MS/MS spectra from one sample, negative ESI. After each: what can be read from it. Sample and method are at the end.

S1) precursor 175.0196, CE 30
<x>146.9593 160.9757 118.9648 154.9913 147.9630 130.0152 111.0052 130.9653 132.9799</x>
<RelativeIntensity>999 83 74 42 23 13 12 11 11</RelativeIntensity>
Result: Likely inorganic or metal-containing ion. It comes off at 12.5 min.

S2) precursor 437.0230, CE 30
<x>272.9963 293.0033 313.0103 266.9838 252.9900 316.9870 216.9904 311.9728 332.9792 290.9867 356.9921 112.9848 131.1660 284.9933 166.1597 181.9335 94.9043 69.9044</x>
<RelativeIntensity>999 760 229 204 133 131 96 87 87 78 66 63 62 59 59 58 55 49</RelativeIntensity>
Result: Tentative formulas, best first: C16H13N4O7S2- 0.15. It comes off at 12.5 min.

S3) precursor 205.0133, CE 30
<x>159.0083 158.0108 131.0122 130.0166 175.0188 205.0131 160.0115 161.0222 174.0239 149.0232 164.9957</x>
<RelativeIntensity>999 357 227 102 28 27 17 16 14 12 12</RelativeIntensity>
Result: Ion formula probably C10H5O5-. This ion alone may not settle the call. It comes off at 12.6 min.

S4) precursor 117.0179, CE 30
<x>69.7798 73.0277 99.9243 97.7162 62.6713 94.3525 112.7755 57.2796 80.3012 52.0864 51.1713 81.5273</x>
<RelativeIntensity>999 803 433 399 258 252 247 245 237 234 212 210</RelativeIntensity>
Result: Likely inorganic or metal-containing ion. A better scan would help confirm this. It comes off at 12.6 min.

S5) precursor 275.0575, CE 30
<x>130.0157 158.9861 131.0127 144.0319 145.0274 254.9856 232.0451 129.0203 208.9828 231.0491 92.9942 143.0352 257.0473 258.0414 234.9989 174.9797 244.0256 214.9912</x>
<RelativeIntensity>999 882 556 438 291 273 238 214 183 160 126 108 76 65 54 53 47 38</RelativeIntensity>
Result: Probably not a sample metabolite as such: nickel adduct ion, NiC12H15N3O-. It comes off at 12.6 min.

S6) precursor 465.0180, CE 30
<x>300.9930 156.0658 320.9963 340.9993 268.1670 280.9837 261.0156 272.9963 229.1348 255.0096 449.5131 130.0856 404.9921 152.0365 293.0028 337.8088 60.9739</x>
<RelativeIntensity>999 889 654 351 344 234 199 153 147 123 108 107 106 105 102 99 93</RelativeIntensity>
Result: Neutral losses: C2H4O2 to 404.9921. Tentative formulas, best first: C17H13N4O8S2- 0.11. It comes off at 12.6 min.

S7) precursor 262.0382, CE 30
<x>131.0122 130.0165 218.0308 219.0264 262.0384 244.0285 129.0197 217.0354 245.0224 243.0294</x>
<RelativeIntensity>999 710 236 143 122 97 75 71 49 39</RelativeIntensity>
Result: Likely metal adduct ion. It comes off at 12.6 min.

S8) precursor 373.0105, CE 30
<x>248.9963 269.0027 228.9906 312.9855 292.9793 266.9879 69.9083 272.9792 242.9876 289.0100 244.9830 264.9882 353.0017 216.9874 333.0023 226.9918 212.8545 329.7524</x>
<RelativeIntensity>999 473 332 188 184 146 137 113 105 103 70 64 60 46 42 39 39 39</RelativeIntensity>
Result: Likely metal adduct ion. It comes off at 12.6 min.

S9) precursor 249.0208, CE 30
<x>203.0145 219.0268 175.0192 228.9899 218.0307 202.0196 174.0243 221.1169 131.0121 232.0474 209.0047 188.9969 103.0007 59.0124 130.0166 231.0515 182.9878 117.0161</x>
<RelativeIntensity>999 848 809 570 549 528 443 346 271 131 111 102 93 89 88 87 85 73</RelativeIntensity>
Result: Neutral losses: CH2O2 to 203.0145, C2H2O3 to 175.0192. It comes off at 12.7 min.

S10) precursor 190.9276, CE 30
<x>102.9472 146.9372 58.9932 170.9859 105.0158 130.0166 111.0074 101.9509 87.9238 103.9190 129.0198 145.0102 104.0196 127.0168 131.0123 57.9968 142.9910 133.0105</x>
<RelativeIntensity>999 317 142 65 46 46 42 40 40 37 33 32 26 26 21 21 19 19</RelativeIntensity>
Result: Likely inorganic or metal-containing ion. It comes off at 12.7 min.

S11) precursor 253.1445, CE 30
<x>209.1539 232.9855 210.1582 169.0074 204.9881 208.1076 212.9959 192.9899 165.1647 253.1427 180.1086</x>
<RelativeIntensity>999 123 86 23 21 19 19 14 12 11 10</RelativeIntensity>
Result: [M-H]- of C14H22O4; best candidate, uncertain: C=C1C(=O)OC(CCCCCCCC)C1C(=O)O. It comes off at 12.7 min.
Possible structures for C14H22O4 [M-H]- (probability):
C=C1C(=O)OC(CCCCCCCC)C1C(=O)O (67%)
4-octyl-3,3a,4,6a-tetrahydrofuro[2,3-c]furan-2,6-dione, CCCCCCCCC1OC(=O)C2OC(=O)CC12 (3%)
something else (30%)
Assigned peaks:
253.1427 C14H21O4- (precursor)
209.1539 C13H21O2-

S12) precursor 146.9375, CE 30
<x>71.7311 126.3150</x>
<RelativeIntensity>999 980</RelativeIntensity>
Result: Likely inorganic or metal-containing ion. A better scan would help confirm this. It comes off at 12.8 min.

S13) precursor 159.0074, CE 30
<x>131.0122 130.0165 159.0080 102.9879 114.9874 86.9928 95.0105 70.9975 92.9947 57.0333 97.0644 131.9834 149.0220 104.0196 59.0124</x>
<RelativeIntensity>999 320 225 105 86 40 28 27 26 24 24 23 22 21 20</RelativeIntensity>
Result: Ion C9H3O3-, likely [M-H]- of C9H4O3; structure open. It comes off at 12.8 min.

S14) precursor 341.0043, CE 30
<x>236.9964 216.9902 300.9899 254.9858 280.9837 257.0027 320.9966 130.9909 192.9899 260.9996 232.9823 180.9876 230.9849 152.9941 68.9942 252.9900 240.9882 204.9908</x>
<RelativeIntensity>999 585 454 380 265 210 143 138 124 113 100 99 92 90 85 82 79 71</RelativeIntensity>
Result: Likely metal adduct ion. It comes off at 12.8 min.

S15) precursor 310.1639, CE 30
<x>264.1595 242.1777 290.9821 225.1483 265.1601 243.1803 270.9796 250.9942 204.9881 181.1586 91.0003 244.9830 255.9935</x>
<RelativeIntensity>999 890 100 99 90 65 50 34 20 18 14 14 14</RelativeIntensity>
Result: Composition C14H25NNaO5-; not identified further. This ion alone may not settle the call. It comes off at 12.9 min.

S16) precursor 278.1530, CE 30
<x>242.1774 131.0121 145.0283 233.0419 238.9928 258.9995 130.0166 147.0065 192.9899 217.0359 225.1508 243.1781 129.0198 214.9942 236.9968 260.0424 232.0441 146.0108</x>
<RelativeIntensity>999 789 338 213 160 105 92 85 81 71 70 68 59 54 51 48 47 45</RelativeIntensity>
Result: Composition C13H25ClNO3-; not identified further. This ion alone may not settle the call. It comes off at 12.9 min.

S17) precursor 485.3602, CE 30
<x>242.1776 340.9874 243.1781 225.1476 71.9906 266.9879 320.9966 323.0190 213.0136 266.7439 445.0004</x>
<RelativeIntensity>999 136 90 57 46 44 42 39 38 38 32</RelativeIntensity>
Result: Ion formula probably C26H49N2O6-. This ion alone may not settle the call. It comes off at 12.9 min.
Assigned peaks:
242.1776 C16H22N2-•
225.1476 C13H21O3-

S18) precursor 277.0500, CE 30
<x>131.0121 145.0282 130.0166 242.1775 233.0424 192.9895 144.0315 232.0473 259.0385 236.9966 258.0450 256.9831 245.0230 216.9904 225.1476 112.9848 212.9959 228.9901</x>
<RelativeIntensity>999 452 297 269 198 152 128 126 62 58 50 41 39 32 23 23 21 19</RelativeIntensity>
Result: Tentative formulas, best first: C9H13N2O6S- 0.37; C12H10ClN4O2- 0.21. It comes off at 12.9 min.

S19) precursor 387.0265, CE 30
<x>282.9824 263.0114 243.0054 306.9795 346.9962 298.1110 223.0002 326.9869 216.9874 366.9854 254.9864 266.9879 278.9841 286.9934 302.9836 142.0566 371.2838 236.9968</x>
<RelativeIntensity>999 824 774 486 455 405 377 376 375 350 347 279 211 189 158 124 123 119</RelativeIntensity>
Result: Tentative formulas, best first: C15H10F3N2O5S- 0.22. It comes off at 12.9 min.

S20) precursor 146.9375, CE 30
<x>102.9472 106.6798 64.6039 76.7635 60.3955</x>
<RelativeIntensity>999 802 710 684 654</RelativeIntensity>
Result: Likely inorganic or metal-containing ion. A better scan would help confirm this. It comes off at 13.0 min.

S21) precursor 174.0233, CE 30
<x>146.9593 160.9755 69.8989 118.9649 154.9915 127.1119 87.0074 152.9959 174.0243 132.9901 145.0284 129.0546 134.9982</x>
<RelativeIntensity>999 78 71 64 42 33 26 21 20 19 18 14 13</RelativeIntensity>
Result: Likely inorganic or metal-containing ion. It comes off at 13.0 min.

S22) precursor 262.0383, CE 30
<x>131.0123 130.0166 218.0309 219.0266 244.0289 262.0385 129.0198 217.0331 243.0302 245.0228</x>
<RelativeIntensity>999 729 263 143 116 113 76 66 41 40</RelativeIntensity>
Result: Likely metal adduct ion. It comes off at 13.0 min.

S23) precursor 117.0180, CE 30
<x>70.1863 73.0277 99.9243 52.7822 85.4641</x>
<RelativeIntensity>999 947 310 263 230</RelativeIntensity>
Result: Likely inorganic or metal-containing ion. A better scan would help confirm this. It comes off at 13.0 min.

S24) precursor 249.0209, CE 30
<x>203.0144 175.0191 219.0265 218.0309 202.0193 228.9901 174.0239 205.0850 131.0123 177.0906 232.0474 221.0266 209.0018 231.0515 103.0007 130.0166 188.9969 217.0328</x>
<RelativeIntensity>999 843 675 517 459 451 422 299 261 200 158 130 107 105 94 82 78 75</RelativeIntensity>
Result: Neutral losses: CH2O2 to 203.0144, C2H2O3 to 175.0191. It comes off at 13.0 min.

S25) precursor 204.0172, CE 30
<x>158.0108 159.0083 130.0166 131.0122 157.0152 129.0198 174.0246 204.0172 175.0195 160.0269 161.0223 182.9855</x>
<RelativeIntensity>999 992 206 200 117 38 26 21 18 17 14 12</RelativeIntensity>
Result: Neutral losses: CH2O2 to 158.0108, C2H2O3 to 130.0166. Tentative formulas, best first: C5H7N3O4P- 0.20; C6H7ClN3O3- 0.13. It comes off at 13.0 min.

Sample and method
Organism: Homo sapiens
Mass spectrometer: Agilent 6545 QTOF
Strain: MDA-MB-231
Material: breast cancer cells
Genotype: KDM2B knockdown (shKDM2B)
Extract: 80% methanol
Run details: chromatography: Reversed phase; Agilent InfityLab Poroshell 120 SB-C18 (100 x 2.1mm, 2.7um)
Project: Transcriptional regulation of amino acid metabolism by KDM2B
